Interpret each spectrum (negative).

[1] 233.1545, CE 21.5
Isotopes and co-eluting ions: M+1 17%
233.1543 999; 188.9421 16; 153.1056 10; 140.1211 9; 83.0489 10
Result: Likely inorganic or metal-containing ion. A better scan would help confirm this. Confidence 0.78. It comes off at 0.3 min.

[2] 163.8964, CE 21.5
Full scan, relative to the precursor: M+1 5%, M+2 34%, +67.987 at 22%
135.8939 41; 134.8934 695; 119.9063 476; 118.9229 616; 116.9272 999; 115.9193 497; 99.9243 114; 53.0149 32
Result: Likely inorganic or metal-containing ion. Confidence 0.80. It comes off at 0.3 min.

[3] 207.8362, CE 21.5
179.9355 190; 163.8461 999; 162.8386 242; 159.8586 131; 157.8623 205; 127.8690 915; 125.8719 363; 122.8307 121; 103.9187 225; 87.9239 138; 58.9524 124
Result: Likely inorganic or metal-containing ion. Confidence 0.80. It comes off at 0.3 min.

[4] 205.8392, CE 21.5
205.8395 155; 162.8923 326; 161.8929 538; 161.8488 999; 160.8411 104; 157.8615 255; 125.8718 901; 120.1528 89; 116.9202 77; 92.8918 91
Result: Likely inorganic or metal-containing ion. Confidence 0.80. It comes off at 0.3 min.

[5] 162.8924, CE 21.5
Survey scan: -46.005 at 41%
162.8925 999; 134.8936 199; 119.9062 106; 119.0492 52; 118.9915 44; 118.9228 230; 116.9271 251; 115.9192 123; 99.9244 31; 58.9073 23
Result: Likely inorganic or metal-containing ion. Confidence 0.80. It comes off at 0.3 min.

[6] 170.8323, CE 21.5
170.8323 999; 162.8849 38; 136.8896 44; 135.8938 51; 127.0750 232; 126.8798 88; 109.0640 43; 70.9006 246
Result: Likely inorganic or metal-containing ion. Confidence 0.65. It comes off at 0.3 min.

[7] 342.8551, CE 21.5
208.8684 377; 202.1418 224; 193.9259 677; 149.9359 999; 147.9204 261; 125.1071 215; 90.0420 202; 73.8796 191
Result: Likely inorganic or metal-containing ion. Confidence 0.80. It comes off at 0.3 min.

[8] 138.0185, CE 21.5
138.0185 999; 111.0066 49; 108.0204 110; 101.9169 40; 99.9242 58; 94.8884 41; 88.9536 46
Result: Likely inorganic or metal-containing ion. Confidence 0.65. It comes off at 0.3 min.

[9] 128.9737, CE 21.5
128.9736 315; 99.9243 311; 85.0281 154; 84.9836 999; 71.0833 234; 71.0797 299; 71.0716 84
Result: Likely inorganic or metal-containing ion. A better scan would help confirm this. Confidence 0.78. The spectrum may be mixed. It comes off at 0.3 min.

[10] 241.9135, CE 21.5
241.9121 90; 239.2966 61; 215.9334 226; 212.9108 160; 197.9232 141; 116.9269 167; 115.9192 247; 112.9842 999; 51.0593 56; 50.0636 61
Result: Likely inorganic or metal-containing ion. Confidence 0.80. It comes off at 0.3 min.

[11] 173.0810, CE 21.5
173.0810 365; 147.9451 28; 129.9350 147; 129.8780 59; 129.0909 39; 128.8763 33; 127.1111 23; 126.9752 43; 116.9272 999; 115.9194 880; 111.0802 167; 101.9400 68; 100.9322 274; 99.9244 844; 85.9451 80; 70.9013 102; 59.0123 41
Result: Likely inorganic or metal-containing ion. Confidence 0.80. It comes off at 0.3 min.

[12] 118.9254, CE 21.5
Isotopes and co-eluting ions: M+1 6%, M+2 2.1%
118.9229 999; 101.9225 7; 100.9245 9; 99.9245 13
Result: Likely inorganic or metal-containing ion. Confidence 0.80. It comes off at 0.3 min.

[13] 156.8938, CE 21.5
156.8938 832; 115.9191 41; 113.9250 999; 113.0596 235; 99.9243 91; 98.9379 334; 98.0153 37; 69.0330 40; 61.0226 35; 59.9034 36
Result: Likely inorganic or metal-containing ion. Confidence 0.80. The spectrum may be mixed. It comes off at 0.4 min.

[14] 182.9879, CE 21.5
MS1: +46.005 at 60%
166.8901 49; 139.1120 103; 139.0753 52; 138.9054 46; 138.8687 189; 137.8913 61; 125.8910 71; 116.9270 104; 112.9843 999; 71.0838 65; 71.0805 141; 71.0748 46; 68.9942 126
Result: Likely inorganic or metal-containing ion. Confidence 0.80. It comes off at 0.4 min.

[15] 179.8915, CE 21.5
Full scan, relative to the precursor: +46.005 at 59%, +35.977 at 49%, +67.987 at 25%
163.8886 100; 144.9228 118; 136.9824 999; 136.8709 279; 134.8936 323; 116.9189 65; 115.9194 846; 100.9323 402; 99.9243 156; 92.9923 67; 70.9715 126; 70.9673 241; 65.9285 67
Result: Likely inorganic or metal-containing ion. Confidence 0.80. It comes off at 0.4 min.

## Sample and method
Organism or sample type: Solanum lycopersicum
Instrument: Thermo Q Exactive Plus Orbitrap
Material: roots
Treatment: hypoxia (48 h waterlogging)
Strain: Moneymaker
Extract: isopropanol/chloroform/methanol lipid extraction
Method: C30 reversed phase, negative mode
Title: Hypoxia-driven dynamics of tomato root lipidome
